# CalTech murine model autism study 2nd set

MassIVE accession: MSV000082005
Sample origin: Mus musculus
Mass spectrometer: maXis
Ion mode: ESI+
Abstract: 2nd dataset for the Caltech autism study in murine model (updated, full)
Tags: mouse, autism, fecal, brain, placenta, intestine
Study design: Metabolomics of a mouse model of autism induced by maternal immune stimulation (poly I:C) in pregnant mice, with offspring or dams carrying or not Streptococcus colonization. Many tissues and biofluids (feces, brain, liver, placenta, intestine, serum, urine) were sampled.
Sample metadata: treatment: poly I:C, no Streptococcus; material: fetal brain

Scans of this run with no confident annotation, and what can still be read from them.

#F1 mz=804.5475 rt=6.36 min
86.0951|8, 119.0843|13, 125.0017|9, 146.9819|37 (C2H5NaO4P+), 164.9969|6, 184.0754|100 (C12H10NO+)
204.9690|5, 217.0730|5, 280.9817|6 (C9H7NaO7P+), 313.2711|11, 350.6797|6, 350.9236|4
427.2863|5, 478.3334|7, 479.3332|8, 498.1972|5, 527.3344|9, 573.5402|5
599.5040|8, 600.4977|6, 615.3867|5, 616.0416|5, 621.4872|18, 622.5008|11
623.4998|6, 639.3918|6, 640.2778|4, 706.5289|6, 726.7984|5, 741.2184|6
745.4725|20, 746.4813|11 (C40H70NNaO8P+ (loss of C4H10)), 747.4957|6 (C41H73NaO8P+ (loss of C3H7N)), 801.5504|6, 802.5160|5, 804.5530|87 (precursor)
Result: Tentative composition C44H80NNaO8P+. This scan alone may not settle the call. Estimated probability 0.55.

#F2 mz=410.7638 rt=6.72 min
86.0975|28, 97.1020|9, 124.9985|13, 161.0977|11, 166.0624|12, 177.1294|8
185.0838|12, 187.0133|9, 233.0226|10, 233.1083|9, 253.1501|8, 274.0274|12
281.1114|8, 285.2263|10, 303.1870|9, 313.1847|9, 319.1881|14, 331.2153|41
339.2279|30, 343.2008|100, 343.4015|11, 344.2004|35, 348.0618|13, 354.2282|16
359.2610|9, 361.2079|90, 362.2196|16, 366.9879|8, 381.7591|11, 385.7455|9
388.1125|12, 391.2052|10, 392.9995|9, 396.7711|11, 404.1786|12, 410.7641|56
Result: Fragments with one fitting formula: 97.1020 C7H13+, 86.0975 C5H12N+.

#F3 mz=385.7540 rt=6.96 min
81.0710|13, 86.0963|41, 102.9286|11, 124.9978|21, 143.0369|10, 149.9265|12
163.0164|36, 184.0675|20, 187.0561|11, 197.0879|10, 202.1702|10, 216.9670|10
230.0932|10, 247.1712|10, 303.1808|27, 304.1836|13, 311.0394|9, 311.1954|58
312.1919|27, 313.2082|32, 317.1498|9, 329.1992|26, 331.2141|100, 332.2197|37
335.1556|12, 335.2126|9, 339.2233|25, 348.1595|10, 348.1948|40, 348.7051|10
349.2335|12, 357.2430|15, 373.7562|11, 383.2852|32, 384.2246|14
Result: Fragments with one fitting formula: 86.0963 C5H12N+, 81.0710 C6H9+.

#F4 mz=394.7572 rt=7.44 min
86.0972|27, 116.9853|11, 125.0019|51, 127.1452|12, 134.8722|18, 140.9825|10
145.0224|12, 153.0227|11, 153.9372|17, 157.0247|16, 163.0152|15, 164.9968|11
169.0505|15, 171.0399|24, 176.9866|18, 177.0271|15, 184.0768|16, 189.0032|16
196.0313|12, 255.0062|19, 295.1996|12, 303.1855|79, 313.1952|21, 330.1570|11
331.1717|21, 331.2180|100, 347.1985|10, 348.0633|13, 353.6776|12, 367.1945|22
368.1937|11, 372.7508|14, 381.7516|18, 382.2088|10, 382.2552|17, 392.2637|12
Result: Fragments with one fitting formula: 171.0399 C6H7N2O4+, 86.0972 C5H12N+.

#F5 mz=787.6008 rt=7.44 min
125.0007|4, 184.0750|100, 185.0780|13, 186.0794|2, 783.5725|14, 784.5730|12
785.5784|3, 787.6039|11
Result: Tentative composition C44H85NO8P+. The selected precursor is its M+1 isotope peak. Estimated probability 0.77.

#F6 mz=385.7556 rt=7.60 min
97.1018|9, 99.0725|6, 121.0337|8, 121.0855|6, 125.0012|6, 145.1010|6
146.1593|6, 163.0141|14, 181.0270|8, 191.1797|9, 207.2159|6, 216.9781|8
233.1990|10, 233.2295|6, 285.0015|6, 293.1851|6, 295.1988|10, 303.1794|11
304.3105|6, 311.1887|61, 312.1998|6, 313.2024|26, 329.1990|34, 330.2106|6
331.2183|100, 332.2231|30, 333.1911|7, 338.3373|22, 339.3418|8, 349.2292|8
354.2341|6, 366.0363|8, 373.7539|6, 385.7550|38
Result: Fragments with one fitting formula: 121.0855 C5H13O3+, 97.1018 C7H13+.

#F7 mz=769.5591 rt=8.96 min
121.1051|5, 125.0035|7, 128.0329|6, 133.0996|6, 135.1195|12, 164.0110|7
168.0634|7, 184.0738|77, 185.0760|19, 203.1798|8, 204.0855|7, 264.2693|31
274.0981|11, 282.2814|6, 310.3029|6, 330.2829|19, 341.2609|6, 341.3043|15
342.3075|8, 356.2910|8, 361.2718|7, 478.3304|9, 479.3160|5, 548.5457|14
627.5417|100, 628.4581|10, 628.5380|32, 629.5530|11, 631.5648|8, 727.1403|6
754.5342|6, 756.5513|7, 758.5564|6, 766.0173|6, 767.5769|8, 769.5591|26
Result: Tentative composition C43H79NO8P+. The selected precursor is its M+1 isotope peak. Estimated probability 0.86.

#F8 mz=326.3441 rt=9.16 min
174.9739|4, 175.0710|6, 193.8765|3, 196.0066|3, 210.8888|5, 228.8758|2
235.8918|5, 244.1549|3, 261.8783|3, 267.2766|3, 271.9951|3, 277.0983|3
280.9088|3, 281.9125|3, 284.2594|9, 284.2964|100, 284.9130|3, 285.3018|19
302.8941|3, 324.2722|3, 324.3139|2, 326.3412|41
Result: Losses from the precursor: C3H6 to 284.2964. Candidate ion formulas, none certain: C21H44NO+ (score 0.22, explains 30%).

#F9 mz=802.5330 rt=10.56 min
93.0701|3, 133.1000|5, 146.9827|29 (C2H5NaO4P+), 151.1508|3, 164.9949|3, 184.0388|5
184.0744|100, 185.0795|4, 266.9954|3, 284.0010|12, 311.2548|7 (C17H36NaO3+), 354.7376|3
366.1432|3, 477.3241|3, 478.3417|3, 597.4885|5, 598.4829|3, 619.4677|39
620.4717|14, 621.4899|8, 623.4991|6, 657.5809|12, 705.5417|3, 743.4601|19 (C41H69NaO8P+ (loss of C3H9N))
744.4746|9, 785.4951|3, 786.5251|3, 797.2217|3, 798.5498|3, 798.5969|6
799.4858|4, 799.6030|8, 800.0439|3, 800.4284|6, 800.5639|5, 802.5387|82 (precursor)
Result: Tentative composition C44H78NNaO8P+. This scan alone may not settle the call. Estimated probability 0.88.

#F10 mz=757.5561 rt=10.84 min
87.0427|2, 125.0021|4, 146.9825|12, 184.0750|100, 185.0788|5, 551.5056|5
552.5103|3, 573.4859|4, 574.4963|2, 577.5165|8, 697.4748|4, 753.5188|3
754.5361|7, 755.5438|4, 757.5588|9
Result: Tentatively the lipid PC 34:3 (C42H78NO8P, [M+H]+). The selected precursor is its M+1 isotope peak. Estimated probability 0.54.

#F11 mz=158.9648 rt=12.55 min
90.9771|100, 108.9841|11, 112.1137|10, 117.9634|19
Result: Reads as inorganic or metal-containing ion. Estimated probability 0.80.

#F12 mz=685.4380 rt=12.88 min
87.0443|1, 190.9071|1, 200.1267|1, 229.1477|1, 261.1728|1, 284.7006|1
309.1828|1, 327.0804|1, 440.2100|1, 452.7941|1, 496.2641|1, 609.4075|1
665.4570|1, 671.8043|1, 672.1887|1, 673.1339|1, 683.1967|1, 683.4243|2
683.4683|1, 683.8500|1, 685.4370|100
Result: Tentative composition C42H63NaO4P+. Another ion of the same compound would help confirm this.

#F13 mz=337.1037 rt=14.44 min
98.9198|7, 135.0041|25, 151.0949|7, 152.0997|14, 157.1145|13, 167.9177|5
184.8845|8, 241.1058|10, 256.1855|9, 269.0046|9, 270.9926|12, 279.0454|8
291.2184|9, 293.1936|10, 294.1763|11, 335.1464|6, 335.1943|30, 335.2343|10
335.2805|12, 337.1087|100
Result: Tentative composition C18H18NaO5+. This scan alone may not settle the call.

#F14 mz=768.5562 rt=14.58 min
86.0966|10 (C5H12N+), 93.0726|9, 121.1020|8 (C9H13+), 146.9823|39, 164.0116|37 (C4H7NO4P+), 184.0755|38 (C12H10NO+)
185.0849|8, 226.9612|16, 282.2797|9 (C18H36NO+), 350.0145|10, 358.3260|11, 551.5094|10
563.5397|10 (C37H71O3+), 577.5211|23 (C37H69O4+), 580.5402|17, 585.5135|9, 599.4968|12, 600.4959|9
605.5521|13 (C39H73O4+), 606.5472|12 (C38H72NO4+), 625.5280|13, 627.5342|100 (C41H71O4+), 628.5403|44, 629.5347|10
709.5161|27 (C41H74O7P+ (loss of C2H5NO)), 710.5244|18 (C41H75O7P+•), 719.4855|10, 725.4992|18 (C40H72NO8P+•), 726.5114|9 (C40H73NO8P+ (loss of C3H6)), 756.5466|17
757.5496|18, 760.5823|20, 762.6167|9, 765.5380|9, 766.4442|11, 766.5714|11
Result: Tentative composition C43H79NO8P+. Estimated probability 0.88.
